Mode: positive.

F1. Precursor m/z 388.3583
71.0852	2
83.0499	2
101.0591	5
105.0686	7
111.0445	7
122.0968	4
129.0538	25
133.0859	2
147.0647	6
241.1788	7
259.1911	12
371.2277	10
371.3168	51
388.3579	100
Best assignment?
Small ions: 122.0968 C8H12N+, 111.0445 C6H7O2+. No formula scored well. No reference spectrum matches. Retention time: 4.8 min.

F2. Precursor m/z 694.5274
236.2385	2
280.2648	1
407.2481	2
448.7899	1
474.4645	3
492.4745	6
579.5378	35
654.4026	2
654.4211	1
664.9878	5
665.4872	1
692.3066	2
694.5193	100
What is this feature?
Reads as inorganic or metal-containing ion. Confidence 0.80. Retention time: 5.1 min.

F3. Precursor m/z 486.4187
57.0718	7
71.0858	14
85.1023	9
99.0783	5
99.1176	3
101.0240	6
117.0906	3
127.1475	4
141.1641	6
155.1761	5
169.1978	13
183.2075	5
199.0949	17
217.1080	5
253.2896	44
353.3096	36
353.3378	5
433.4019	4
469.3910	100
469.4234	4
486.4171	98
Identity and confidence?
Ion formula probably C28H56NO5+. A better scan would help confirm this. Retention time: 5.7 min.

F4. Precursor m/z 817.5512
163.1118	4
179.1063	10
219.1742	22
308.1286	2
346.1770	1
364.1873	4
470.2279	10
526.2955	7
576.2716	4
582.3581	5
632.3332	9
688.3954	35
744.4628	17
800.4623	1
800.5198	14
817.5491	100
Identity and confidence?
Mass differences fit NH3 to 800.5198. Small ions: 163.1118 C11H15O+. No formula scored well. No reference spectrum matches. Retention time: 5.0 min.

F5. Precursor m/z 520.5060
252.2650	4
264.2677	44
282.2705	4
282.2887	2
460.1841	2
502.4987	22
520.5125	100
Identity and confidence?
No formula scored well. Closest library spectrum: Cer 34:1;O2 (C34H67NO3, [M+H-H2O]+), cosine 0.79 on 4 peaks; too weak to name it. Retention time: 5.8 min.

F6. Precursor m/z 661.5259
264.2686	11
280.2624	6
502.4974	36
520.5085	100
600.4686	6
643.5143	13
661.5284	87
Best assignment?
Probably PE-Cer 34:1;O2, C36H73N2O6P, as [M+H]+. Confidence 0.73. Retention time: 5.9 min.
Peaks:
661.5284 C36H74N2O6P+ precursor
643.5143 C36H72N2O5P+ (loss of H2O)
520.5085 C34H66NO2+
502.4974 C34H64NO+
280.2624 C18H34NO+
264.2686 C18H34N+

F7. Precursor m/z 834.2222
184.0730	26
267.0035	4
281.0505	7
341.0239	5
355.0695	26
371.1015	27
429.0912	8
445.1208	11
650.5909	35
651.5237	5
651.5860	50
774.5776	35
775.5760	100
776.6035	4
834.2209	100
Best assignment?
Reads as siloxane background ion. A better scan would help confirm this. Confidence 0.93. Retention time: 7.3 min.

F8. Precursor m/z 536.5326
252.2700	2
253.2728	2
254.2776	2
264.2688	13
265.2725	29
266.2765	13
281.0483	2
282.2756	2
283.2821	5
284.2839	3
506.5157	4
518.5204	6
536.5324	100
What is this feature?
Ion formula probably C35H68NO2+. What was isolated is the M+2 isotope of that ion. Retention time: 7.1 min.

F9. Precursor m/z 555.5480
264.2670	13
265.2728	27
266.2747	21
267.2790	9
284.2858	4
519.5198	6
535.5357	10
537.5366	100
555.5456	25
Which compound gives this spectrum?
Mass differences fit H2O to 537.5366. Tentative formulas, best first: C34H71N2O3+ (score 0.87, explains 38%). If right, neutral C34H70N2O3, [M+H]+. Assuming C34H71N2O3+: assigned ions: 537.5366 C34H69N2O2+, 264.2670 C18H34N+. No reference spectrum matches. Retention time: 7.1 min.

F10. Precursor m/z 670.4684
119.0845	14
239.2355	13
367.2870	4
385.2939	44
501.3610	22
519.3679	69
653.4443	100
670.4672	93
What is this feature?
Ion formula probably C40H64NO7+. Confidence 0.62. Retention time: 5.1 min.
Peaks:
670.4672 C40H64NO7+ precursor
519.3679 C31H51O6+
385.2939 C22H41O5+
239.2355 C16H31O+
119.0845 C9H11+

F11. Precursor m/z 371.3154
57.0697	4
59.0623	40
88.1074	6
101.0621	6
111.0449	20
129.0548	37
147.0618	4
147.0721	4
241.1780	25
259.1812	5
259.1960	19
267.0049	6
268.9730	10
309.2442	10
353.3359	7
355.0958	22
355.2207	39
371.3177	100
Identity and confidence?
Small ions: 129.0548 C6H9O3+, 57.0697 C4H9+. No formula scored well. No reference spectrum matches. Retention time: 5.0 min.

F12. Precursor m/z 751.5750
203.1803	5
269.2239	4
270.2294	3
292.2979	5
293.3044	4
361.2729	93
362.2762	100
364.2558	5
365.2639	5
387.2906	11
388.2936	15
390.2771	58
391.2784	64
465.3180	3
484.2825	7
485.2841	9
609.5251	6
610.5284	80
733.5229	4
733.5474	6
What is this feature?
Tentative formulas, best first: C43H80N2O6P+ (score 0.11, explains 86%). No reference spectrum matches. Retention time: 6.8 min.

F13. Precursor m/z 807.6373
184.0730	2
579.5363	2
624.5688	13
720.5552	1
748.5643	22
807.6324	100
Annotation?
The ion is C45H89N2NaO6P+. Retention time: 7.2 min.

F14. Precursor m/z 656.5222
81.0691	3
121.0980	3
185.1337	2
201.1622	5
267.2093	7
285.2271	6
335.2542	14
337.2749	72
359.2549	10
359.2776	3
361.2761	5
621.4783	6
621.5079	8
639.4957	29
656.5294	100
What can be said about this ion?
Mass differences fit NH3 to 639.4957. Tentative formulas, best first: C36H70N3O7+ (score 0.88, explains 73%). If right, neutral C36H66N2O7, [M+NH4]+. Assuming C36H70N3O7+: fragments: 639.4957 C36H67N2O7+, 621.4783 C36H65N2O6+, 359.2549 C18H35N2O5+, 335.2542 C16H35N2O5+, 267.2093 C20H27+, 201.1622 C15H21+. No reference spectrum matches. Retention time: 6.8 min.

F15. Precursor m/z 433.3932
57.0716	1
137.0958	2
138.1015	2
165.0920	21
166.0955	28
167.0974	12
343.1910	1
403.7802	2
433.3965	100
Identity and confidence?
Small ions: 138.1015 C7H12N3+, 137.0958 C9H13O+. No formula scored well. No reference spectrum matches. Retention time: 6.6 min.

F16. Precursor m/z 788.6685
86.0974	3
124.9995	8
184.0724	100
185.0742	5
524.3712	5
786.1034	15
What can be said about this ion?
Ion C44H91N3O6P+, likely [M+NH4]+ of C44H87N2O6P; structure open. A better scan would help confirm this. Confidence 0.83. Retention time: 7.2 min.
Peaks:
184.0724 C5H15NO4P+
124.9995 C2H6O4P+

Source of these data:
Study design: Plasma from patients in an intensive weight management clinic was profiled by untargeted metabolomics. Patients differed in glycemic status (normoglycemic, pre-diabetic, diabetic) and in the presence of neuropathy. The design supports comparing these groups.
Sample metadata: method: reversed-phase LC-MS QTOF positive mode; run type: pooled QC
Dataset: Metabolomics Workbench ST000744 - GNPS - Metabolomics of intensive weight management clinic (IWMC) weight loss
